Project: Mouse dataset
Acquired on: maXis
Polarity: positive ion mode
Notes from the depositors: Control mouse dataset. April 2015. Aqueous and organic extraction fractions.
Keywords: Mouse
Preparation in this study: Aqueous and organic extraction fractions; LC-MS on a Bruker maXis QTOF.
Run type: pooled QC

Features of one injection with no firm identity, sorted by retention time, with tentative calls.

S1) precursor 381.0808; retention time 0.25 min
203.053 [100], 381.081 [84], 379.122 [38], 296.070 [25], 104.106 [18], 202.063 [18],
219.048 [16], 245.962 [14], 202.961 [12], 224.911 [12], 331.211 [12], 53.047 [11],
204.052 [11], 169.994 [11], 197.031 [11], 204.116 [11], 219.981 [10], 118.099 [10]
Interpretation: Low-mass fragments fit 104.106 C5H14NO+. Possible markers: 104.106 (choline). Formula: undetermined. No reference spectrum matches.

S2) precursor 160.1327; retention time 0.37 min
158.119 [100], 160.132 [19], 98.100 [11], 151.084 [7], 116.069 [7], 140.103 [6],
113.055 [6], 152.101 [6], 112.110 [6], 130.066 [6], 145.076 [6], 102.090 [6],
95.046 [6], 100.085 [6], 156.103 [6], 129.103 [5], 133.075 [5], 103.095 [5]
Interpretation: Tentative composition C8H18NO2+.

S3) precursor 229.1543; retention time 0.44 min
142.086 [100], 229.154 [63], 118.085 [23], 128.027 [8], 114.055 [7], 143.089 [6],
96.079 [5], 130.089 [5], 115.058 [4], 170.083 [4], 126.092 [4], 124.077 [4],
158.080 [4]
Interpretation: C11H21N2O3+; most likely C11H20N2O3 as [M+H]+. No structure assigned. Estimated probability 0.88.
Fragment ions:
- m/z 229.154 C11H21N2O3+ precursor
- m/z 158.080 C7H12NO3+ loss of C4H9N
- m/z 142.086 C7H12NO2+ loss of C4H9NO
- m/z 118.085 C5H12NO2+
- m/z 114.055 C5H8NO2+

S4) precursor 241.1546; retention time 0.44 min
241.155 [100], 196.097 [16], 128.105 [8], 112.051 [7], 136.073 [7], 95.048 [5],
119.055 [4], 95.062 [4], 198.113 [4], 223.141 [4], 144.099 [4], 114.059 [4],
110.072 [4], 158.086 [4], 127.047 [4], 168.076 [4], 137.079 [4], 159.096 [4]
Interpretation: Tentative composition C12H21N2O3+.

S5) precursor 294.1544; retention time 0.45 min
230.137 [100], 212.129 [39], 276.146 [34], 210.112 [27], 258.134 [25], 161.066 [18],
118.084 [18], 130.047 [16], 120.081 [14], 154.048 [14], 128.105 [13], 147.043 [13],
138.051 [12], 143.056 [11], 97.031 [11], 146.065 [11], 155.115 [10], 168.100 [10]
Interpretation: C12H24NO7+; most likely C12H23NO7 as [M+H]+. No structure assigned. Likely class: Carboxylic acids and derivatives. Estimated probability 0.75.
Fragment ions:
- m/z 258.134 C12H20NO5+ loss of 2 H2O
- m/z 230.137 C11H20NO4+ loss of CH2O2 + H2O
- m/z 210.112 C11H16NO3+ loss of CH8O4
- m/z 147.043 C9H7O2+
- m/z 120.081 C8H10N+

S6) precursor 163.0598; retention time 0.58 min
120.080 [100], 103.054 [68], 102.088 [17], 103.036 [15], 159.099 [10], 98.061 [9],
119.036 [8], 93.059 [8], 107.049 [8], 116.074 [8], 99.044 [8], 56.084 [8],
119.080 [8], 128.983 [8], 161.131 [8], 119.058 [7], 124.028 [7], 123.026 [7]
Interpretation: Formula: undetermined. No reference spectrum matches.

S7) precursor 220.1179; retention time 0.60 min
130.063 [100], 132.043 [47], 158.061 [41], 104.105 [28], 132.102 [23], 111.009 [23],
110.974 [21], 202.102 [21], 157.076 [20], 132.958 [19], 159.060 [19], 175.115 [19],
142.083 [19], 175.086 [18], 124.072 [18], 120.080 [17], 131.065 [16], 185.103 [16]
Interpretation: Tentative composition C9H18NO5+. A better scan would help confirm this. Some main peaks are unassigned, so the spectrum may be mixed.

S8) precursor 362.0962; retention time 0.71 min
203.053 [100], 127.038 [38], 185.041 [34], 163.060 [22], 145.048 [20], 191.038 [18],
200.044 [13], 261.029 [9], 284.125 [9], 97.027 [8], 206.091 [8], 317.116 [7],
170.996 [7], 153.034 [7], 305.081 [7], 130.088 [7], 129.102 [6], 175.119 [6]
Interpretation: Losses from the precursor: C6H10O5 to 200.044. Low-mass fragments fit 129.102 C6H13N2O+. Formula: undetermined. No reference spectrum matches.

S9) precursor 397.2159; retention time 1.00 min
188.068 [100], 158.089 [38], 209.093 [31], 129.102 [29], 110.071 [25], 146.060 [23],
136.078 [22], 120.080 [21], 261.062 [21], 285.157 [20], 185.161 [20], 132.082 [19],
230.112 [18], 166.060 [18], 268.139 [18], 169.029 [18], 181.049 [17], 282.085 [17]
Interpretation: Low-mass fragments fit 120.080 C8H10N+, 110.071 C5H8N3+. Possible markers: 120.080 (phenylalanine immonium), 110.071 (histidine immonium). Formula: undetermined. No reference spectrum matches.

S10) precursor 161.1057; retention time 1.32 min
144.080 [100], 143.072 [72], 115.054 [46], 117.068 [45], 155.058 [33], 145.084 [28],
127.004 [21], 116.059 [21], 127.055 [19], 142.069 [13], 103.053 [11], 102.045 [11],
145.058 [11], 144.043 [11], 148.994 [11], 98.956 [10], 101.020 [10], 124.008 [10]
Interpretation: Losses from the precursor: NH3 to 144.080. Low-mass fragments fit 144.080 C10H10N+, 115.054 C9H7+. Formula: undetermined. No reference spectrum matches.

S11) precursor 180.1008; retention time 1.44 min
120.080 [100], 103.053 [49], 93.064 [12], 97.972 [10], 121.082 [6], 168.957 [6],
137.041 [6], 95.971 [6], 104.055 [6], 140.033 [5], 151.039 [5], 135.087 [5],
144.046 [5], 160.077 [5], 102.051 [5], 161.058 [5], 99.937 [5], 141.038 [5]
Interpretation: C10H14NO2+; most likely C10H13NO2 as [M+H]+. No structure assigned. Estimated probability 0.73.
Fragment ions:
- m/z 120.080 C8H10N+ loss of C2H4O2
- m/z 103.053 C8H7+ loss of C2H7NO2

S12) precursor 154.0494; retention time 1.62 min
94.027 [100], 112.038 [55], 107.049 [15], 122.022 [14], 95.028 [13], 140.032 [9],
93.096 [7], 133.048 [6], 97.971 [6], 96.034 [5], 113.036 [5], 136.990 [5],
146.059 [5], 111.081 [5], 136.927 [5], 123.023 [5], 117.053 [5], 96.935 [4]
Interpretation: Tentative composition C7H8NO3+. This spectrum alone may not be enough to confirm it. Some main peaks are unassigned, so the spectrum may be mixed.

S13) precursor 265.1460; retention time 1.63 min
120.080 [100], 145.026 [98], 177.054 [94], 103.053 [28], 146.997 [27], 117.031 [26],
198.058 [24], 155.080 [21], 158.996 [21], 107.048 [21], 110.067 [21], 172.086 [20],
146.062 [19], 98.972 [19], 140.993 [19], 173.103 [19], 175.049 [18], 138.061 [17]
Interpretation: Low-mass fragments fit 120.080 C8H10N+. Possible markers: 120.080 (phenylalanine immonium). Formula: undetermined. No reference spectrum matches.

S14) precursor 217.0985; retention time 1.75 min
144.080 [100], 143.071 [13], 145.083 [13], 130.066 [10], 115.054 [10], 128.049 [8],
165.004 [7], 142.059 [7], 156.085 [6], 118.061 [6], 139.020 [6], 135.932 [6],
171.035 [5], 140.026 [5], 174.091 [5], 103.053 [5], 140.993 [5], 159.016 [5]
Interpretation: Low-mass fragments fit 128.049 C9H6N+, 115.054 C9H7+, 103.053 C8H7+. Formula: undetermined. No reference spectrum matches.

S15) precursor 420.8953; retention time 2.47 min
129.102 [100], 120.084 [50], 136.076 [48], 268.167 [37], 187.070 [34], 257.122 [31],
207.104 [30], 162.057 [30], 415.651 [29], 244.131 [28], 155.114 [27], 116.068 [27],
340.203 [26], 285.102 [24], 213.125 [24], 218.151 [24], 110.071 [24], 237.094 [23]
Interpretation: Low-mass fragments fit 136.076 C8H10NO+, 129.102 C6H13N2O+. Possible markers: 136.076 (tyrosine immonium). Formula: undetermined. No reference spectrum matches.
